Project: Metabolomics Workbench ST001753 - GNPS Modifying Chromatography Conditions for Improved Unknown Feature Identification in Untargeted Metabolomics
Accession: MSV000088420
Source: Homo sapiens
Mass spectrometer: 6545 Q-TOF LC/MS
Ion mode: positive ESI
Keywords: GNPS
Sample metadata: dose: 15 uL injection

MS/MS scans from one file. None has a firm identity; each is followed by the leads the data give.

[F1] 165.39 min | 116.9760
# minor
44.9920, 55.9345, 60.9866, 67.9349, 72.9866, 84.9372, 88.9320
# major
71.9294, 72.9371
Reads as inorganic or metal-containing ion. Confidence 0.80.

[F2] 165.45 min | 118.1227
# minor
45.0341 [C2H5O+ loss of C4H11N], 67.9351, 72.0804 [C4H10N+ loss of C2H6O], 73.9374, 100.1113 [C6H14N+ loss of H2O]
# major
44.0500 [C2H6N+ loss of C4H10O], 58.0653 [C3H8N+ loss of C3H8O], 59.0730, 71.9294, 72.9370
[M+H]+ of C6H15NO, probably N,N-Diethylethanolamine, CCN(CC)CCO. Likely class: Organonitrogen compounds. Confidence 0.84.
Structure candidates for C6H15NO [M+H]+, most likely first: 0.84 N,N-Diethylethanolamine, CCN(CC)CCO; 0.16 something else

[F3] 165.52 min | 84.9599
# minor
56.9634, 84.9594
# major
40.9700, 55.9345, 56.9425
Reads as inorganic or metal-containing ion. Confidence 0.80.

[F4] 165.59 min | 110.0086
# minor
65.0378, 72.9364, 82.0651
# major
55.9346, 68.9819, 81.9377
Reads as inorganic or metal-containing ion. Confidence 0.80.

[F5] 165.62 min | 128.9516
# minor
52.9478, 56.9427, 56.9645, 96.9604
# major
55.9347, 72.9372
Reads as inorganic or metal-containing ion. Confidence 0.80.

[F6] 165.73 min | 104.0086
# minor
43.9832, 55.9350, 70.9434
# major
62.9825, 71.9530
Reads as inorganic or metal-containing ion. Confidence 0.80.

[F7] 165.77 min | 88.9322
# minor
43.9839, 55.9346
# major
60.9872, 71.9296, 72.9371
Reads as inorganic or metal-containing ion. Confidence 0.80.

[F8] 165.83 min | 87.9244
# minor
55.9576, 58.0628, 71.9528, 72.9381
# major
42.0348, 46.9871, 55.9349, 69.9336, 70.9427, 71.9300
Reads as inorganic or metal-containing ion. Confidence 0.80.

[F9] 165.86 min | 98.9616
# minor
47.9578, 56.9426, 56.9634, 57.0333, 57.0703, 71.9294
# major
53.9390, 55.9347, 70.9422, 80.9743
Reads as inorganic or metal-containing ion. Confidence 0.80.

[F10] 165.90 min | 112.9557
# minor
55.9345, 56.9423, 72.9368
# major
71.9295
Reads as inorganic or metal-containing ion. Confidence 0.80.

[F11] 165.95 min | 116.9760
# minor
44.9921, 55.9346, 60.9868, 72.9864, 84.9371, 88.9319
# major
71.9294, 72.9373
Reads as inorganic or metal-containing ion. Confidence 0.80.

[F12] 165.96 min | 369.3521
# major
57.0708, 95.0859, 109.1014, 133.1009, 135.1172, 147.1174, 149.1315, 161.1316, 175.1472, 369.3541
Low-mass fragments fit 133.1009 C10H13+, 109.1014 C8H13+. Formula: undetermined. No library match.

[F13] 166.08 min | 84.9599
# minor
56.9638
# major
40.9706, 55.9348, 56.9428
Reads as inorganic or metal-containing ion. Confidence 0.80.

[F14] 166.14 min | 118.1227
# minor
44.0498 [C2H6N+ loss of C4H10O], 45.0341 [C2H5O+ loss of C4H11N], 71.9299, 72.0809 [C4H10N+ loss of C2H6O], 73.9380, 89.9395, 100.1110 [C6H14N+ loss of H2O]
# major
58.0655 [C3H8N+ loss of C3H8O], 59.0732, 72.9370
[M+H]+ of C6H15NO, probably N,N-Diethylethanolamine, CCN(CC)CCO. Likely class: Organonitrogen compounds. Confidence 0.84.
Structure candidates for C6H15NO [M+H]+, most likely first: 0.84 N,N-Diethylethanolamine, CCN(CC)CCO; 0.16 something else

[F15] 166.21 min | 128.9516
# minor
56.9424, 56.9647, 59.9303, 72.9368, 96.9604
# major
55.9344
Reads as inorganic or metal-containing ion. Confidence 0.80.

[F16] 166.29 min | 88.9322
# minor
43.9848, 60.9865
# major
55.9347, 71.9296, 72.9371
Reads as inorganic or metal-containing ion. Confidence 0.80.

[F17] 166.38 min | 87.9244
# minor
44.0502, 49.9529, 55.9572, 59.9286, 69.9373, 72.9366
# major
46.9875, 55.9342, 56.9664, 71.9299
Reads as inorganic or metal-containing ion. Confidence 0.80.

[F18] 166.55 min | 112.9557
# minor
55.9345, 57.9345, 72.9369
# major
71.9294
Reads as inorganic or metal-containing ion. Confidence 0.80.

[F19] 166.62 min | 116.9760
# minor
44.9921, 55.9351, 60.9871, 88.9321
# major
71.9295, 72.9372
Reads as inorganic or metal-containing ion. Confidence 0.80.

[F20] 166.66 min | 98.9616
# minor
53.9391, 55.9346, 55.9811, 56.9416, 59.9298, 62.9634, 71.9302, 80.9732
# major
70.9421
Reads as inorganic or metal-containing ion. Confidence 0.80.

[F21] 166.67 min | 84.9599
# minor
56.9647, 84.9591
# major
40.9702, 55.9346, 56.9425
Reads as inorganic or metal-containing ion. Confidence 0.80.

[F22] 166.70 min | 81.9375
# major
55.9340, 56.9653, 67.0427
Reads as inorganic or metal-containing ion. Confidence 0.80.

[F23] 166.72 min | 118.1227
# minor
45.0341 [C2H5O+ loss of C4H11N], 67.9353, 71.9293, 72.0809 [C4H10N+ loss of C2H6O], 89.9402, 100.1123 [C6H14N+ loss of H2O]
# major
44.0500 [C2H6N+ loss of C4H10O], 58.0657 [C3H8N+ loss of C3H8O], 59.0732, 72.9370
[M+H]+ of C6H15NO, probably N,N-Diethylethanolamine, CCN(CC)CCO. Likely class: Organonitrogen compounds. Confidence 0.83.
Structure candidates for C6H15NO [M+H]+, most likely first: 0.83 N,N-Diethylethanolamine, CCN(CC)CCO; 0.17 something else

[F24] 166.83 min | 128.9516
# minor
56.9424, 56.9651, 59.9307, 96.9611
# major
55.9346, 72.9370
Reads as inorganic or metal-containing ion. Confidence 0.80.

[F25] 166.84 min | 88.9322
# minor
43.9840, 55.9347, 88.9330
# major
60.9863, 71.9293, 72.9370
Reads as inorganic or metal-containing ion. Confidence 0.80.

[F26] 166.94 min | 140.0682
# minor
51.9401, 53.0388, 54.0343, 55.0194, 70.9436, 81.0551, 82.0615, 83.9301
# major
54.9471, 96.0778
Mass differences fit CO2 to 96.0778. Formula: undetermined. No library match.

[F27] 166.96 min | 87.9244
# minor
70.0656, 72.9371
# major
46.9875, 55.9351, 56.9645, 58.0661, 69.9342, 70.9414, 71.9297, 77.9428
Reads as inorganic or metal-containing ion. Confidence 0.80.

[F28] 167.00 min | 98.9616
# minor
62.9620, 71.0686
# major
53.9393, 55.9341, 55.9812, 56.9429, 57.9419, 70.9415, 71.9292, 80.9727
Reads as inorganic or metal-containing ion. Confidence 0.80.

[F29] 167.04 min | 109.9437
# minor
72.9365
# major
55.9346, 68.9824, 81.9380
Reads as inorganic or metal-containing ion. Confidence 0.80.

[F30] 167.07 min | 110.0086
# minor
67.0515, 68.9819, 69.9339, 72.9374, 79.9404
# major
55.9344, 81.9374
Reads as inorganic or metal-containing ion. Confidence 0.80.

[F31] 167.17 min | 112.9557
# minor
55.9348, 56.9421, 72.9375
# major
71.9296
Reads as inorganic or metal-containing ion. Confidence 0.80.

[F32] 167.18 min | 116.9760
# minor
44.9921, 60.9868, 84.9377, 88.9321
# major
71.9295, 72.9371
Reads as inorganic or metal-containing ion. Confidence 0.80.

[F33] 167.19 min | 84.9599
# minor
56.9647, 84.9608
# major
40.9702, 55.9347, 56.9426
Reads as inorganic or metal-containing ion. Confidence 0.80.

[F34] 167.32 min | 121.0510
# minor
43.0294, 52.0187 [C3H2N+ loss of C2H3N3], 60.9864, 67.0293 [C3H3N2+ loss of C2H2N2], 79.9417
# major
94.0399 [C4H4N3+ loss of HCN], 121.0508 [C5H5N4+ (precursor)]
[M+H]+ of C5H4N4, probably Purine, c1ncc2nc[nH]c2n1. Likely class: Diazines. Confidence 0.80.
Structure candidates for C5H4N4 [M+H]+, most likely first: 0.80 Purine, c1ncc2nc[nH]c2n1; 0.04 4-aminopyrimidine-5-carbonitrile, N#Cc1cncnc1N; 0.03 1H-pyrrolo[2,3-d]imidazol-5-imine, N=C1C=c2[nH]cnc2=N1; 0.13 something else
